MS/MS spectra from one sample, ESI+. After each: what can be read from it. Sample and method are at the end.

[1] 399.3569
Intense (>25%): 296.2924 [C19H38NO+], 297.2962. Moderate (5-25%): 80.8886, 98.0953 [C6H12N+], 98.9872, 109.0945, 128.0612, 136.9911, 157.0640, 158.0096, 172.1344, 172.9882, 198.1061, 212.9970, 243.0878, 250.9164, 274.1285, 294.1850, 296.2321, 311.1861, 315.1781, 319.1929, 321.2000, 329.2001, 353.9612, 355.1968, 364.1216, 382.2641.
Identity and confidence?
Best ion formula, uncertain: C23H47N2O3+. Retention 9.1 min.
Candidates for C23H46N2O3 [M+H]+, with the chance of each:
pendecamaine, CCCCCCCCCCCCCCCC(=O)NCCC[N+](C)(C)CC(=O)[O-] (0.46)
something else (0.54)

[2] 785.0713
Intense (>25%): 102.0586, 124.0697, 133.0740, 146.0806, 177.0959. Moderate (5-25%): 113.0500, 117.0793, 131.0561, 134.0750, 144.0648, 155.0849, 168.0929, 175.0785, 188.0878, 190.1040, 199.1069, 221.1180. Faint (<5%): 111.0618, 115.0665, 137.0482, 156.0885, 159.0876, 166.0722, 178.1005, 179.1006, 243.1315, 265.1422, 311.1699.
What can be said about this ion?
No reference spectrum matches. No confident formula. By mass alone: 155.0849 C12H11+, 146.0806 C6H12NO3+, 144.0648 C6H10NO3+. Retention 6.1 min.

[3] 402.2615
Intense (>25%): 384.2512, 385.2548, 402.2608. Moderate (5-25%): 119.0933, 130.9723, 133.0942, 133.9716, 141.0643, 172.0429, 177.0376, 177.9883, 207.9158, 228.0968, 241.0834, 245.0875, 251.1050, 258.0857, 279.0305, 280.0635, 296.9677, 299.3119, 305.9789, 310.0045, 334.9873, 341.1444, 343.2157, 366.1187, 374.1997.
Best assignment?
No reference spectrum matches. No confident formula. Mass differences fit H2O to 384.2512. Retention 9.4 min.

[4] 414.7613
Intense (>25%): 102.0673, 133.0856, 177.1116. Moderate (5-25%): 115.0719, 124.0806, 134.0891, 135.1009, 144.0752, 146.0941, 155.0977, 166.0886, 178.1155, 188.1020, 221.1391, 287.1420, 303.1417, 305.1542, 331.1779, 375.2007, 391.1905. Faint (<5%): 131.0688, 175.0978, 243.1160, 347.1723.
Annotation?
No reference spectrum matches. No confident formula. By mass alone: 144.0752 C5H10N3O2+, 135.1009 C6H15O3+. Retention 4.6 min.

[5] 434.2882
Intense (>25%): 109.0990, 119.0855 [C9H11+], 136.0389 [C7H6NO2+], 152.0326 [C7H6NO3+], 154.0486 [C7H8NO3+], 161.1336, 180.0286 [C8H6NO4+], 250.1019, 264.1241, 278.1353 [C15H20NO4+], 416.2741 [C25H38NO4+ loss of H2O]. Moderate (5-25%): 110.0594 [C6H8NO+], 110.1026, 121.0968, 135.1195, 204.0658 [C11H10NO3+], 208.0564, 232.1035, 236.0988, 246.1134, 258.1121, 263.2358 [C18H31O+], 288.1552, 292.1520 [C16H22NO4+], 320.1805, 337.2050, 346.2067, 398.2730.
What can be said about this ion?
Best ion formula, uncertain: C25H40NO5+. Retention 9.7 min.
Candidates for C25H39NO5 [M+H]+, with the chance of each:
3-Nitrobenzyl 3-oxooctadecanoate, CCCCCCCCCCCCCCCC(=O)CC(=O)OCc1cccc([N+](=O)[O-])c1 (0.07)
Flavichalasine F, COC1CC(=O)C23C(=O)NC(CC(C)C)C2C(C)C(C)=CC3C=C(C)CCC(O)C1O (0.03)
something else (0.90)

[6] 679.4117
Intense (>25%): 102.0673, 124.0813, 133.0859 [C6H13O3+], 144.0755, 177.1112. Moderate (5-25%): 131.0631, 139.0514, 146.0924, 155.0979, 160.0454, 166.0903, 188.1036, 190.1160, 196.0873, 199.0949 [C10H15O4+], 199.1242, 207.0947, 208.0020, 210.1168, 218.0983, 221.1346, 232.1302, 233.0679, 254.1471, 265.1645 [C12H25O6+], 393.2107, 613.3421 [C28H53O14+ loss of C2H10O2], 657.3614.
Identity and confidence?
[M+H]+ of C30H62O16; best candidate, uncertain: HO-PEG15-OH, OCCOCCOCCOCCOCCOCCOCCOCCOCCOCCOCCOCCOCCOCCOCCO. Class: Organooxygen compounds. This scan alone may not settle the call. Retention 6.7 min.
Candidates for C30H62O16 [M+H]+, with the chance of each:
HO-PEG15-OH, OCCOCCOCCOCCOCCOCCOCCOCCOCCOCCOCCOCCOCCOCCOCCO (0.57)
something else (0.43)

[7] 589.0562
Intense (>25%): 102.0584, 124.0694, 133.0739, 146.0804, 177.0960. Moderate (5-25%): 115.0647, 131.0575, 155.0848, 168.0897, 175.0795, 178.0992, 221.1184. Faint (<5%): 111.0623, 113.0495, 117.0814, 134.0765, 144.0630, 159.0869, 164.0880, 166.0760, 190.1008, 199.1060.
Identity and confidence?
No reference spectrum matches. No confident formula. By mass alone: 155.0848 C12H11+, 146.0804 C6H12NO3+. Retention 6.1 min.

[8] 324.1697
Intense (>25%): 251.1165 [C16H15N2O+ loss of C3H7NO], 252.1240, 279.1110 [C17H15N2O2+ loss of C2H7N], 324.1696 [C19H22N3O2+ (precursor)]. Moderate (5-25%): 237.1003 [C15H13N2O+ loss of C4H9NO], 253.1259, 280.1151. Faint (<5%): 109.0540, 134.0592, 160.0684, 161.0707, 182.0450, 184.0755, 199.0276, 213.1566, 219.1121, 222.0140, 224.0772, 236.0959, 238.1099, 245.1626, 252.1818, 254.1267, 260.1050, 264.0881.
Best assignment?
Tentatively COc1ccc(-c2nc3ccc(C)cn3c2CC(=O)N(C)C)cc1 or a related isomer (C19H21N3O2, [M+H]+). Class: Azoles. Retention 4.7 min.
Candidates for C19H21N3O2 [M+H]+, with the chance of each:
COc1ccc(-c2nc3ccc(C)cn3c2CC(=O)N(C)C)cc1 (0.11)
Cc1ccc(-c2[nH]c3cc(=O)c(C)cn3c2CC(=O)N(C)C)cc1 (0.06)
Cc1ccc(-c2nc3c(O)cc(C)cn3c2CC(=O)N(C)C)cc1 (0.05)
something else (0.78)

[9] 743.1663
Intense (>25%): 102.0631, 124.0749 [C7H10NO+], 133.0802, 146.0868, 177.1044. Moderate (5-25%): 117.0854, 131.0638 [C5H11N2S+], 134.0826, 155.0918 [C6H11N4O+], 168.0989, 175.0874, 178.1067, 199.1158 [C11H19OS+], 221.1280. Faint (<5%): 111.0674, 113.0541, 115.0701, 159.0939, 190.1104, 219.1127, 265.1526.
Identity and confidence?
Best ion formula, uncertain: C34H31N8O8S2+. Retention 6.3 min.

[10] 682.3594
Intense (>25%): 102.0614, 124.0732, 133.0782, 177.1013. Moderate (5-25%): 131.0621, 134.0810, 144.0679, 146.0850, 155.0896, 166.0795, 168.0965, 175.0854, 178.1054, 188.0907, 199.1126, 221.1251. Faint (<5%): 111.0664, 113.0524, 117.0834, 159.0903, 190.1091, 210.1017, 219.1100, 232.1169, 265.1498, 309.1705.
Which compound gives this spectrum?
Best ion formula, uncertain: C38H52NO10+. This ion alone may not settle the call. Much of the strong signal is not assigned to this ion. Retention 5.9 min.

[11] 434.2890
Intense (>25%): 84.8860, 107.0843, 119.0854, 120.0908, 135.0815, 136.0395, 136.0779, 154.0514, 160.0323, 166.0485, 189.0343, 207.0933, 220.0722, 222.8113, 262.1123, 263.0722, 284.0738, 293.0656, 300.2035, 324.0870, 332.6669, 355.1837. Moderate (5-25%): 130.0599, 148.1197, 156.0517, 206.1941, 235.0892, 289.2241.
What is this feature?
Best ion formula, uncertain: C25H40NO5+. Much of the strong signal is not assigned to this ion. Retention 8.1 min.

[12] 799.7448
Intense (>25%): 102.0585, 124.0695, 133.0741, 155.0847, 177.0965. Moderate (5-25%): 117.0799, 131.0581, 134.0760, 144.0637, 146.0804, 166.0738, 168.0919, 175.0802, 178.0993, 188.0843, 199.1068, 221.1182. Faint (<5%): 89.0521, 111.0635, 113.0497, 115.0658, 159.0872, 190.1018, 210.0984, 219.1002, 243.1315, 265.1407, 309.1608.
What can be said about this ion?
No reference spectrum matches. No confident formula. By mass alone: 155.0847 C12H11+, 146.0804 C6H12NO3+. Retention 6.1 min.

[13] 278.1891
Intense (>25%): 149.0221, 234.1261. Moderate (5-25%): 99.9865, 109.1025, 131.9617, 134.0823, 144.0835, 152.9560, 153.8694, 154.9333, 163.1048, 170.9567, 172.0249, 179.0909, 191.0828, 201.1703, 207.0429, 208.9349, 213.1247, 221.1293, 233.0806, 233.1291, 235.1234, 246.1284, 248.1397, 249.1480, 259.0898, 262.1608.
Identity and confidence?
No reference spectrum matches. No confident formula. Mass differences fit C2H7N to 233.1291. Retention 9.0 min.

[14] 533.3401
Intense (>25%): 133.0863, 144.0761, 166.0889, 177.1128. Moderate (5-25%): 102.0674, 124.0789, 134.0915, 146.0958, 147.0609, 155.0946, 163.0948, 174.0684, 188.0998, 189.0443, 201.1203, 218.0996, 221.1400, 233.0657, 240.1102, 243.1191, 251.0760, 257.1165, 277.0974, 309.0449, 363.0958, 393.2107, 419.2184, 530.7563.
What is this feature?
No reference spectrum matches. No confident formula. By mass alone: 146.0958 C10H12N+. Retention 5.0 min.

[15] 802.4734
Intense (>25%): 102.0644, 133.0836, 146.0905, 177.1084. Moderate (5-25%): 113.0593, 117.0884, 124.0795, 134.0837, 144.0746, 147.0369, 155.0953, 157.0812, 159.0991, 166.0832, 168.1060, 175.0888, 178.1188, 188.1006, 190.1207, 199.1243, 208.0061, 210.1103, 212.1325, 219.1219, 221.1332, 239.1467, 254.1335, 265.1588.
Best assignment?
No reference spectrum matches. No confident formula. By mass alone: 146.0905 C5H12N3O2+, 102.0644 C3H8N3O+. Retention 6.9 min.

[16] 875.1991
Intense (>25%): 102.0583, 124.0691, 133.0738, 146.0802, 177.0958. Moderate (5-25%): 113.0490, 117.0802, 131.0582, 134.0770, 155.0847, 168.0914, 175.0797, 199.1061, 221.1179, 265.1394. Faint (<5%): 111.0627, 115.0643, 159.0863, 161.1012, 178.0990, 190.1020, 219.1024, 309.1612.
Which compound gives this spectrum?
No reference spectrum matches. No confident formula. By mass alone: 155.0847 C12H11+, 146.0802 C6H12NO3+. Retention 6.5 min.

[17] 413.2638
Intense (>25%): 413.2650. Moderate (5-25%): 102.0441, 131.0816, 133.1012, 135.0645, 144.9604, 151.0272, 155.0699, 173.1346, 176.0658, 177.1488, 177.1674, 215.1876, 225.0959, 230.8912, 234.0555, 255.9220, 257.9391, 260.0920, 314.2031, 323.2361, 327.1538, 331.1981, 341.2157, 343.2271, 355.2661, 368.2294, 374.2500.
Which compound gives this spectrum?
Best ion formula, uncertain: C24H38NaO4+. This scan alone may not settle the call. Retention 7.5 min.

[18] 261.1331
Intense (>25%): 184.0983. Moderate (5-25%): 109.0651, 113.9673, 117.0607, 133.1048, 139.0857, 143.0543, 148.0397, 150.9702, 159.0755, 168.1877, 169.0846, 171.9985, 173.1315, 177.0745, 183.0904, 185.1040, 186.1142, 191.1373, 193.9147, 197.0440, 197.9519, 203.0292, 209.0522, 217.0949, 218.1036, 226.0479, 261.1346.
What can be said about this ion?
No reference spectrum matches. Tentative formulas, best first: C13H17N4O2+ (48% of fragment height). By mass alone: 109.0651 C7H9O+. Retention 9.4 min.

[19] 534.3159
Intense (>25%): 534.3141 [C31H45NNaO5+ (precursor)]. Moderate (5-25%): 102.0698, 112.9887, 119.0452 [C6H8NaO+], 133.0827, 134.9993, 143.0111, 149.0884, 158.9673, 160.0426, 177.1145, 188.1068 [C12H14NO+], 193.1123, 201.1665, 205.0873, 238.0644, 262.1273, 272.1529, 307.1543 [C17H23O5+], 319.6814, 331.2133, 372.2439, 415.2458, 425.2110, 454.2997, 458.9151, 516.3021 [C31H43NNaO4+ loss of H2O], 517.3168.
Annotation?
Likely formula C31H45NO5 ([M+Na]+, ion C31H45NNaO5+). Class: Steroids and steroid derivatives. This ion alone may not settle the call. Retention 10.1 min.

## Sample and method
The study covers: Homo sapiens, Rattus norvegicus
Acquired on: maXis
Preparation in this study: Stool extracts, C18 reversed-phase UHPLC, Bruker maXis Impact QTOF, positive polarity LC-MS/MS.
Material: stool
Method: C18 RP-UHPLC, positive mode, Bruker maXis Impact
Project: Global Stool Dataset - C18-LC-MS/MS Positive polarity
